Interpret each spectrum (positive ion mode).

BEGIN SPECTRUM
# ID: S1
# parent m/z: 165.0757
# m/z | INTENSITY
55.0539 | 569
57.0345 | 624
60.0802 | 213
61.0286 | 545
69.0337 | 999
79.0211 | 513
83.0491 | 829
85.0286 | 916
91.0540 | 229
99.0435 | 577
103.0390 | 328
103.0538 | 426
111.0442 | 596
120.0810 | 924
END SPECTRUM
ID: Neutral losses: 3 H2O to 111.0442. Small ions: 103.0390 C4H7O3+, 61.0286 C2H5O2+, 60.0802 C3H10N+, 55.0539 C4H7+. Eluted at 0.8 min.

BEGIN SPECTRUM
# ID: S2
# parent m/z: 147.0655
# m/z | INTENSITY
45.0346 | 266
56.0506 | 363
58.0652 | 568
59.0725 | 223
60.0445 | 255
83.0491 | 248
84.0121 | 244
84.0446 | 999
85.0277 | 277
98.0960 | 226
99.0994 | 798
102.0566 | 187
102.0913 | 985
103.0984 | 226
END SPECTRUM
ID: Likely formula C6H10O4 ([M+H]+, ion C6H11O4+). Much of the strong signal is not assigned to this ion. Eluted at 0.9 min.

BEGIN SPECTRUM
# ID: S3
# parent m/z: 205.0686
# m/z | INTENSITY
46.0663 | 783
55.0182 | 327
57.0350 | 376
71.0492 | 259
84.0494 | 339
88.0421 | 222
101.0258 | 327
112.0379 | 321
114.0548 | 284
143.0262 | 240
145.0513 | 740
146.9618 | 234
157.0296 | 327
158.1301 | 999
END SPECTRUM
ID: Small ions: 114.0548 C5H8NO2+, 55.0182 C3H3O+. Eluted at 0.9 min.

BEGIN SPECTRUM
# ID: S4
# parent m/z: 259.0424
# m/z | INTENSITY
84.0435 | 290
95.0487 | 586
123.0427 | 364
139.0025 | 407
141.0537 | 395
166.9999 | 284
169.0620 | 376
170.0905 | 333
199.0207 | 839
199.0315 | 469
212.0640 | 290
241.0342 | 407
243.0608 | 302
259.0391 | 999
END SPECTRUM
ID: Neutral losses: C2H4O2 to 199.0207. Small ions: 84.0435 C4H6NO+. Commonly read as 84.0435 (glutamate or glutamine fragment), though other structures fit. Eluted at 0.9 min.

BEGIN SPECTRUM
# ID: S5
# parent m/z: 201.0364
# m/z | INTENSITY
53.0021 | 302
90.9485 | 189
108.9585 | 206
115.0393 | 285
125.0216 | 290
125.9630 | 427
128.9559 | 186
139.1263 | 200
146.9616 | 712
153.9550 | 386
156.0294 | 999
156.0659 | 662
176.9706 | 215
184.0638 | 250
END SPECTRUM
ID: Likely inorganic or metal-containing ion. This scan alone may not settle the call. Eluted at 1.0 min.

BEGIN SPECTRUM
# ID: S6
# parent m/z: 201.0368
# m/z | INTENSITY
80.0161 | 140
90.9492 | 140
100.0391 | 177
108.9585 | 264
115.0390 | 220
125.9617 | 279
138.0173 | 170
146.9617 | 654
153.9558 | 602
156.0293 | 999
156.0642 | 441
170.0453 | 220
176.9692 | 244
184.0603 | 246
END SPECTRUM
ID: Likely inorganic or metal-containing ion. This scan alone may not settle the call. Eluted at 1.0 min.

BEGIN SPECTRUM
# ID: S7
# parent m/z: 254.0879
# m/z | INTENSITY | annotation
98.0633 | 152 | 
103.0398 | 129 | C4H7O3+
109.0305 | 247 | 
121.0511 | 185 | 
126.0568 | 211 | 
131.0430 | 247 | 
139.0393 | 247 | C7H7O3+
157.0480 | 162 | 
159.0287 | 999 | C6H7O5+ (loss of C2H9NO3)
160.0370 | 175 | 
175.0228 | 132 | C6H7O6+ (loss of C2H9NO2)
183.0295 | 208 | C8H7O5+ (loss of H9NO3)
219.0498 | 544 | C8H11O7+ (loss of H2O + NH3)
220.0596 | 175 | 
END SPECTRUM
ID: Best ion formula, uncertain: C8H16NO8+. This scan alone may not settle the call. Eluted at 1.1 min.

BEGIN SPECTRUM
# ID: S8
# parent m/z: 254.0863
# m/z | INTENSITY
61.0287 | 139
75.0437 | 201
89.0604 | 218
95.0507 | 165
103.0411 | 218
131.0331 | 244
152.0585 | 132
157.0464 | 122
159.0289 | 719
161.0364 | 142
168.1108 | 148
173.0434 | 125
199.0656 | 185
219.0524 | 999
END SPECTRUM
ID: Best ion formula, uncertain: C8H16NO8+. Eluted at 1.1 min.

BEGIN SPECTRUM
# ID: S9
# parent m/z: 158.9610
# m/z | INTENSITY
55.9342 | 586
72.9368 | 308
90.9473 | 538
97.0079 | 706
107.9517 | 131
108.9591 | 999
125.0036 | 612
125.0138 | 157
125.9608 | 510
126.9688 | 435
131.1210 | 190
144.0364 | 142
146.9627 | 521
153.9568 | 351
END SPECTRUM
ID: Likely inorganic or metal-containing ion. Eluted at 1.1 min.

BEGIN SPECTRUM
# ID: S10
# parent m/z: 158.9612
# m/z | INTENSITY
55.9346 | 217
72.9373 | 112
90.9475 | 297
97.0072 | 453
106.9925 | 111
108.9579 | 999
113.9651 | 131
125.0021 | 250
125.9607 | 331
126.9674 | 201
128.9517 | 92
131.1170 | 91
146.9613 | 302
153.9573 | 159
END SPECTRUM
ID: Likely inorganic or metal-containing ion. Eluted at 1.2 min.

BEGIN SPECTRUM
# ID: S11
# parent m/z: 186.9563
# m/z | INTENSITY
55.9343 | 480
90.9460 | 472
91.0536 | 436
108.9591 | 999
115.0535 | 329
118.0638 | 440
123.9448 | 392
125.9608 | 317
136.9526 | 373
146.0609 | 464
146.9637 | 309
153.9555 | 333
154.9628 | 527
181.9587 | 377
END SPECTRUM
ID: Likely inorganic or metal-containing ion. Eluted at 1.2 min.

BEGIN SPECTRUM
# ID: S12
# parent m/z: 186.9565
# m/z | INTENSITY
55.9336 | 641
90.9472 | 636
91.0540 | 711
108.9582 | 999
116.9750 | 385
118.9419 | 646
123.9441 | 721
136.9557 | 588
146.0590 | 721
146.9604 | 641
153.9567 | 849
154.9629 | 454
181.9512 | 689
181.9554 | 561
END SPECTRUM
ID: Likely inorganic or metal-containing ion. Eluted at 1.2 min.

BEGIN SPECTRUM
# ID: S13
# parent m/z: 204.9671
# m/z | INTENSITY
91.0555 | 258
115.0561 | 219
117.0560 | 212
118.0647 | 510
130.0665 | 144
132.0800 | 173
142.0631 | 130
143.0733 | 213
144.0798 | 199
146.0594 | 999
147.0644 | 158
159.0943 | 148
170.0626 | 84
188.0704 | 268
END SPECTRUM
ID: Unassigned. Eluted at 1.2 min.

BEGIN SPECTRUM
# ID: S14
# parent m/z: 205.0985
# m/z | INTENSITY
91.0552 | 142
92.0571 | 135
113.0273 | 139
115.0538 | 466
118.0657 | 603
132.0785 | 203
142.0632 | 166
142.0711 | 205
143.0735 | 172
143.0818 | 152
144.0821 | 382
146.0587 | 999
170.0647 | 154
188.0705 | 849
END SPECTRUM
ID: Small ions: 118.0657 C8H8N+, 115.0538 C9H7+. Eluted at 1.2 min.

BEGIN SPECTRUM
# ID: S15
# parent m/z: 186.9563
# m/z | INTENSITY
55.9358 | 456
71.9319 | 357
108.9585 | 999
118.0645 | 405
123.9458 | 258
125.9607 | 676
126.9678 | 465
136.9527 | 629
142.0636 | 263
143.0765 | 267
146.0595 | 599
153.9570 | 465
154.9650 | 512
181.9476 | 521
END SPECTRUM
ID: Likely inorganic or metal-containing ion. Eluted at 1.2 min.

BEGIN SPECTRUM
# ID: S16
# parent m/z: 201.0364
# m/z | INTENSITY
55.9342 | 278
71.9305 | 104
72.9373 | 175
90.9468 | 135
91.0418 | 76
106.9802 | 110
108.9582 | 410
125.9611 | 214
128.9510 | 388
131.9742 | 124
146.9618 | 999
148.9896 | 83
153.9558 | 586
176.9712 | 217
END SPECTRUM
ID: Likely inorganic or metal-containing ion. Eluted at 1.2 min.

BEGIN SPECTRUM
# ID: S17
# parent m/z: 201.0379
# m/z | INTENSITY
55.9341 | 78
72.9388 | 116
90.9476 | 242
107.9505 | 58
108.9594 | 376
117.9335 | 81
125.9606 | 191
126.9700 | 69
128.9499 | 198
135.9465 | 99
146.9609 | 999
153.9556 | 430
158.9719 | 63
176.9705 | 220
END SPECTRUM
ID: Likely inorganic or metal-containing ion. Eluted at 1.3 min.

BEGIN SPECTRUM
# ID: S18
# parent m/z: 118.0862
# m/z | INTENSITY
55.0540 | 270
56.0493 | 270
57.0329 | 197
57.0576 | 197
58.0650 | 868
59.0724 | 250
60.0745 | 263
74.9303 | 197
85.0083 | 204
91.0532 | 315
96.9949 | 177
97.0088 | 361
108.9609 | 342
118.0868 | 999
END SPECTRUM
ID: Composition C5H12NO2+; not identified further. Eluted at 1.3 min.

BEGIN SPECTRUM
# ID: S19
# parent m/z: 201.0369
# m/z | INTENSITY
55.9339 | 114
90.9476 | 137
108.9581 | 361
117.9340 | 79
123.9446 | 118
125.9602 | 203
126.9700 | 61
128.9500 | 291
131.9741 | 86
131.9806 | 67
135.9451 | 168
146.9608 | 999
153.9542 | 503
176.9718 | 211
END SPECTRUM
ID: Likely inorganic or metal-containing ion. Eluted at 1.3 min.

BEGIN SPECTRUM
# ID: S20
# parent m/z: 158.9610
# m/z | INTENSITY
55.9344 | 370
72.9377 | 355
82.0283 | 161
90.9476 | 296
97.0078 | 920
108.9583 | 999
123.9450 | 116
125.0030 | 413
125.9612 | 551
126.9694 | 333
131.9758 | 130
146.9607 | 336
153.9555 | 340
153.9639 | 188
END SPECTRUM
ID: Likely inorganic or metal-containing ion. Eluted at 1.3 min.

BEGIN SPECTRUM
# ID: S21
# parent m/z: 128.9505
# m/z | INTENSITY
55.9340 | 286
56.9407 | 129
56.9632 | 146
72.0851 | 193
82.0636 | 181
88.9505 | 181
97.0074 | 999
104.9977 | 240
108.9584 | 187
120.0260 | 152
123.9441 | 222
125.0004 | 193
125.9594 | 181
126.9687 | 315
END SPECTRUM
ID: Best ion formula, uncertain: C2H3Cl2O2+. This scan alone may not settle the call. Much of the strong signal is not assigned to this ion. Eluted at 1.3 min.

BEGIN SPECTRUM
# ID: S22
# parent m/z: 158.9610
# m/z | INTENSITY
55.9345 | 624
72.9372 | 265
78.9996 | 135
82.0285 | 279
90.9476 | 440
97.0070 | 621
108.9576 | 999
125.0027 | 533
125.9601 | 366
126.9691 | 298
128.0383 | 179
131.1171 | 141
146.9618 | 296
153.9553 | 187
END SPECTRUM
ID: Likely inorganic or metal-containing ion. Eluted at 1.3 min.

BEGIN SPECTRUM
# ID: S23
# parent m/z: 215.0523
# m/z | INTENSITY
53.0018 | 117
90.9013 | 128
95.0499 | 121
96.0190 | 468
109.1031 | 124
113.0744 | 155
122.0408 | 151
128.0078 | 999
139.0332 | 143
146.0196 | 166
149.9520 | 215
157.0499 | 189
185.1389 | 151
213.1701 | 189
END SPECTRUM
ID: Small ions: 96.0190 C3H2N3O+. Eluted at 1.3 min.

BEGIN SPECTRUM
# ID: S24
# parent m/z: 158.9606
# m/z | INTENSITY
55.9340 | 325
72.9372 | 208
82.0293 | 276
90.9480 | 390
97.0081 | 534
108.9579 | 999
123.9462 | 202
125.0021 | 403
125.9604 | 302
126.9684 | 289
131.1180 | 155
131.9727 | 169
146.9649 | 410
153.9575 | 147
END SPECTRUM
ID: Likely inorganic or metal-containing ion. Eluted at 1.3 min.

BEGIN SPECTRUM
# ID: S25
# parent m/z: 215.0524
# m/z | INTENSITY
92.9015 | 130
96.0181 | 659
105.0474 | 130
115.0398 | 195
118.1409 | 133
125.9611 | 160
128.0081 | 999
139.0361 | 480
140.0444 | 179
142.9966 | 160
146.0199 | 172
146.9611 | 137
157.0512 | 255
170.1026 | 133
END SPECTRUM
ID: Small ions: 142.9966 C5H3O5+, 115.0398 C5H7O3+. Eluted at 1.4 min.

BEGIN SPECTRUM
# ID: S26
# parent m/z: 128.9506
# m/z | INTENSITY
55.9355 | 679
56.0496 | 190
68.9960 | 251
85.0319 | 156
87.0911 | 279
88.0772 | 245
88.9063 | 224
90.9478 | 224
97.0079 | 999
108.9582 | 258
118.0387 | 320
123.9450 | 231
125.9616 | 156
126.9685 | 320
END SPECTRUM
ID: Best ion formula, uncertain: C2H3Cl2O2+. This scan alone may not settle the call. Much of the strong signal is not assigned to this ion. Eluted at 1.4 min.

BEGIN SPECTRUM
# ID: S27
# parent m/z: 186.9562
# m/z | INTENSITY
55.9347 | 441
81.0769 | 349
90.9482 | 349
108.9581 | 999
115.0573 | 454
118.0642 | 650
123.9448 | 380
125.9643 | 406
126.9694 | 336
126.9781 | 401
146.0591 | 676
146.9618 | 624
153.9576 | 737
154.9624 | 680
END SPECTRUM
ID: Likely inorganic or metal-containing ion. Eluted at 1.4 min.

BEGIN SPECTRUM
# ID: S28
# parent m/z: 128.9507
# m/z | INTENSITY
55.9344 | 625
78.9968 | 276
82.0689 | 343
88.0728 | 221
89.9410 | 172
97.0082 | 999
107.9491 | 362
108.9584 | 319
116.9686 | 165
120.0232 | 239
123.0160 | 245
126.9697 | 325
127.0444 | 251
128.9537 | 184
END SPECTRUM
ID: Best ion formula, uncertain: C2H3Cl2O2+. This scan alone may not settle the call. Much of the strong signal is not assigned to this ion. Eluted at 1.4 min.

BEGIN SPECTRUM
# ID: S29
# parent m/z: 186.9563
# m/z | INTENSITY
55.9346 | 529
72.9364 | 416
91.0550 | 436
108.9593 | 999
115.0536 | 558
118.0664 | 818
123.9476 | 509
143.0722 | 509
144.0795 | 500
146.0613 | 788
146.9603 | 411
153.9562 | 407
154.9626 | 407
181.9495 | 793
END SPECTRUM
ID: Likely inorganic or metal-containing ion. This scan alone may not settle the call. Eluted at 1.4 min.

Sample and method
Organism or sample type: Dictyotales
Instrument: UHPLC-ESI-MS qTof
Preparation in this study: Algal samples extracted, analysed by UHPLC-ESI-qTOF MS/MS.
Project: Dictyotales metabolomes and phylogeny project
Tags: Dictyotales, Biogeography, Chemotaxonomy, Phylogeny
